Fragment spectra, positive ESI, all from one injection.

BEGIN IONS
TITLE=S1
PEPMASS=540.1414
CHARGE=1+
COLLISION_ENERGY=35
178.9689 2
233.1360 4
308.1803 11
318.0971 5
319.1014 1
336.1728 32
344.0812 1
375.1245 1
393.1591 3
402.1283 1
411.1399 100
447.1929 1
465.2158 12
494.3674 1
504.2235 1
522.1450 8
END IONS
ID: Ranked ion formulas (unconfirmed): C19H31N3O11PS+ (score 0.26, explains 76%). Retention time: 26.6 min.

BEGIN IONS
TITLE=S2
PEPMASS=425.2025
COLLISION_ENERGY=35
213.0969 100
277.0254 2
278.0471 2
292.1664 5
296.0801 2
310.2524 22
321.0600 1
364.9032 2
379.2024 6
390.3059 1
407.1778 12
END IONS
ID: Ranked ion formulas (unconfirmed): C18H33O11+ (score 0.10, explains 40%). The spectrum may be mixed. Retention time: 26.0 min.

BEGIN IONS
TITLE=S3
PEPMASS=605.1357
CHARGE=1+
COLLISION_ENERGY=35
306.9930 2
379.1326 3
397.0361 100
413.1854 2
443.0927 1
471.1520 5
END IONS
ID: Ranked ion formulas (unconfirmed): C21H31N2NaO15P+ (score 0.12, explains 100%). Retention time: 15.5 min.

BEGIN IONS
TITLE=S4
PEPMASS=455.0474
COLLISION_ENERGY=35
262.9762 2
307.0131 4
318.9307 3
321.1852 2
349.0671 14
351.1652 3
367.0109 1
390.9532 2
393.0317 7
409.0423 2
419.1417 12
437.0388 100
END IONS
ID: Not annotated. The spectrum may be mixed. Retention time: 15.9 min.

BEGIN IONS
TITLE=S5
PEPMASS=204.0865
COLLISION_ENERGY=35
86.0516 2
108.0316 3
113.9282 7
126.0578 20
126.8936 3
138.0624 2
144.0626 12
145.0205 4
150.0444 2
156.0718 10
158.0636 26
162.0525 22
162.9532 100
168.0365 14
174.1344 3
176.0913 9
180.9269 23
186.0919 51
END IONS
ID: Best ion formula, uncertain: C8H14NO5+. This spectrum alone may not be enough to confirm it. Much of the strong signal is not assigned to this ion. Retention time: 26.0 min.

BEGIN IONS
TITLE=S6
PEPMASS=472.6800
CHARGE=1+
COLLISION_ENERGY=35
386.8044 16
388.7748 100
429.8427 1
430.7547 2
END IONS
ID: Reads as inorganic or metal-containing ion. Estimated probability 0.65. Retention time: 11.0 min.

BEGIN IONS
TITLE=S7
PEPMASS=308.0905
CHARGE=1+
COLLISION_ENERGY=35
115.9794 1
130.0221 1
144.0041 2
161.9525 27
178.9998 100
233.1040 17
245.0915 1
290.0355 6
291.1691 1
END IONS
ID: No annotation. Retention time: 13.9 min.

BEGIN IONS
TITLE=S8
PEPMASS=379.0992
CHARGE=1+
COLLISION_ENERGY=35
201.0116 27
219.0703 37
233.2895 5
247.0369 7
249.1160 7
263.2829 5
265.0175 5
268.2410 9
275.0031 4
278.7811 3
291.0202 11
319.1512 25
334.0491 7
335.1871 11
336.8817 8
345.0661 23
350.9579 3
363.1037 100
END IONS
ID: Ranked ion formulas (unconfirmed): C14H23N2O6S2+ (score 0.23, explains 45%). Retention time: 19.4 min.

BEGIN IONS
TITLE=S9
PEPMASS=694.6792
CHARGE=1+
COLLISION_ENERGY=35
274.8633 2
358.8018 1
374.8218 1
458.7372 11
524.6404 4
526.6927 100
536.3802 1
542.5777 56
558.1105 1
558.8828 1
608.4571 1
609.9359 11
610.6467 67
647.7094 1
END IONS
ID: Reads as inorganic or metal-containing ion. Estimated probability 0.65. Retention time: 11.5 min.

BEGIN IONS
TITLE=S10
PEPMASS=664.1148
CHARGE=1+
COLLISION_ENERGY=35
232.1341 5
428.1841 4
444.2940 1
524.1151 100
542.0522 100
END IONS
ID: Ranked ion formulas (unconfirmed): C28H26NO18+ (score 0.50, explains 95%). Retention time: 20.3 min.

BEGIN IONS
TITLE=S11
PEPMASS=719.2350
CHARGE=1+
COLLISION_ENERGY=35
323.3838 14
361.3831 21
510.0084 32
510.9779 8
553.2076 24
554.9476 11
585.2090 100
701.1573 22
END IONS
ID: Ranked ion formulas (unconfirmed): C26H43N2O21+ (score 0.08, explains 52%). Retention time: 21.2 min.

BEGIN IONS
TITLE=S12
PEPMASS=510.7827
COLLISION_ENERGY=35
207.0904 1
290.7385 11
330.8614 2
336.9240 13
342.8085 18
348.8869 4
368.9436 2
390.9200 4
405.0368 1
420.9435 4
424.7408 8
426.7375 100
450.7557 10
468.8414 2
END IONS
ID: Reads as inorganic or metal-containing ion. Estimated probability 0.65. Retention time: 11.2 min.

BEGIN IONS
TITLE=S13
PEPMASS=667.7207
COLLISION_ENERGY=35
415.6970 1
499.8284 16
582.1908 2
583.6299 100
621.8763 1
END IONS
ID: Reads as inorganic or metal-containing ion. Estimated probability 0.65. Retention time: 11.7 min.

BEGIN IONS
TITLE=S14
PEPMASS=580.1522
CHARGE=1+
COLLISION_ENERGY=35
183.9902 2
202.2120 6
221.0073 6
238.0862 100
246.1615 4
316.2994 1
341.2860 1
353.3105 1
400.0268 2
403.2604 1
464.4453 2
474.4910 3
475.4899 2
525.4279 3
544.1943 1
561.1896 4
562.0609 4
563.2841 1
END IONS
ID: Ranked ion formulas (unconfirmed): C22H30NO17+ (score 0.15, explains 42%). Retention time: 13.7 min.

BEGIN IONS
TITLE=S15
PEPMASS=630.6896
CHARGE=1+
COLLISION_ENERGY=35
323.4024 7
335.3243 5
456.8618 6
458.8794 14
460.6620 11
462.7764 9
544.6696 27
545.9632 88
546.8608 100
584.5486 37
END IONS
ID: Reads as inorganic or metal-containing ion. Estimated probability 0.65. Retention time: 11.6 min.

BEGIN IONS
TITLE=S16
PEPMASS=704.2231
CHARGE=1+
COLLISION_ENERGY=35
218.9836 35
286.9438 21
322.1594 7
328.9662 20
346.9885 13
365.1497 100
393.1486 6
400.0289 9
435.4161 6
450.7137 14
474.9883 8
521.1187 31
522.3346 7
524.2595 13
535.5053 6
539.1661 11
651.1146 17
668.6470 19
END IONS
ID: Ranked ion formulas (unconfirmed): C30H44NO14P2+ (score 0.16, explains 70%). Retention time: 24.4 min.

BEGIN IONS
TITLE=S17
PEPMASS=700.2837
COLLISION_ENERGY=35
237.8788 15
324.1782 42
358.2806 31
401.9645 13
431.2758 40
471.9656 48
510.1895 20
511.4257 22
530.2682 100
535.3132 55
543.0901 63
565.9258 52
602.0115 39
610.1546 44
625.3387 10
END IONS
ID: Ranked ion formulas (unconfirmed): C36H41F3N3O8+ (score 0.84, explains 53%). The first would be C36H40F3N3O8 as [M+H]+. Retention time: 17.2 min.

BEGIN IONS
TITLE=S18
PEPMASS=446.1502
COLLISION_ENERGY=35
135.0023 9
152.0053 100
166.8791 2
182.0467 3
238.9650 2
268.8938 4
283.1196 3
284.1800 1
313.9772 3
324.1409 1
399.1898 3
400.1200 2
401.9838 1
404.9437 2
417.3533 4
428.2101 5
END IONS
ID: Ranked ion formulas (unconfirmed): C23H23F3N3OS+ (score 0.74, explains 62%). The first would be C23H22F3N3OS as [M+H]+. Retention time: 24.4 min.

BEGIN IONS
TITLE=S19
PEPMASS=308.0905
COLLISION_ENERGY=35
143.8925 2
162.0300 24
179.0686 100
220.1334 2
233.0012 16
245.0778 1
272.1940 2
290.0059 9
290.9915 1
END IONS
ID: Ranked ion formulas (unconfirmed): C10H18N3O6S+ (score 0.20, explains 56%). Retention time: 16.6 min.

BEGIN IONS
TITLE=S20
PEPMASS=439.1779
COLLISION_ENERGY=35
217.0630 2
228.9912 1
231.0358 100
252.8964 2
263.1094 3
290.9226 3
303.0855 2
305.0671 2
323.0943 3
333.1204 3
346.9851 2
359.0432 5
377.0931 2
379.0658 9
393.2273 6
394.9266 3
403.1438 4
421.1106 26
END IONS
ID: Not annotated. The spectrum may be mixed. Retention time: 16.0 min.

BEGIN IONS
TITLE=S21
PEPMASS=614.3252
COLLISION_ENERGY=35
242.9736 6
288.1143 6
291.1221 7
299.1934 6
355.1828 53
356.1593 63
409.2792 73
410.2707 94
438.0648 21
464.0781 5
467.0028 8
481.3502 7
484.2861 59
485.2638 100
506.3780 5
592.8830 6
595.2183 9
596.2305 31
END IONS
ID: Ranked ion formulas (unconfirmed): C33H48N3O6S+ (score 0.12, explains 67%). The spectrum may be mixed. Retention time: 14.2 min.

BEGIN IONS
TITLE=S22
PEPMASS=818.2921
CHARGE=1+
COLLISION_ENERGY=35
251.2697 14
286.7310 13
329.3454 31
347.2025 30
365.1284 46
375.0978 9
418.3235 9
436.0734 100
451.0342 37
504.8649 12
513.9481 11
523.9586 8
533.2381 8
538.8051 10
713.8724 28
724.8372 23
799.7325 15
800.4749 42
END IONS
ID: Best ion formula, uncertain: C32H52NO23+. Retention time: 24.5 min.

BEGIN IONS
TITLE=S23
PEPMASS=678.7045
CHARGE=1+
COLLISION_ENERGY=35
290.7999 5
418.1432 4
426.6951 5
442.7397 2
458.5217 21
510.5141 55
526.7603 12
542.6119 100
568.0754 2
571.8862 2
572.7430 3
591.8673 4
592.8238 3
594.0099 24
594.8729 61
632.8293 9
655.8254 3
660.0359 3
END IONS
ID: Reads as inorganic or metal-containing ion. Estimated probability 0.65. Retention time: 11.2 min.

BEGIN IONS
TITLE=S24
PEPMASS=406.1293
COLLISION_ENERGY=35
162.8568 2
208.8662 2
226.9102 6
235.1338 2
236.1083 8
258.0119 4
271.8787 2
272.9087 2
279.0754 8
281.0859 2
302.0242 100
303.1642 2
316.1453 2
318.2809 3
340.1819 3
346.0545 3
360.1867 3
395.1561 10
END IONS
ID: No annotation. Retention time: 18.3 min.

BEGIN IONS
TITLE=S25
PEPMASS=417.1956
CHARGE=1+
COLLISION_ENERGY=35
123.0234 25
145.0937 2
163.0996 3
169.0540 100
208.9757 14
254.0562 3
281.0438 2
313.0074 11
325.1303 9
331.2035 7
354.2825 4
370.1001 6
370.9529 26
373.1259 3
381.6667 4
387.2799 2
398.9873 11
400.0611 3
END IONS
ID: Ranked ion formulas (unconfirmed): C21H29N4O3S+ (score 0.11, explains 47%). Retention time: 21.6 min.

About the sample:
Listed for the study as a whole: Petroselinum crispum, blank sample
Instrument: LTQ-FT (Thermo Fisher Scientific)
Sample: organism: Petroselinum crispum; cultivar: Paramount; tissue: shoot; treatment: cultivation shelf grown
Data set: LC-MS analysis of parsley
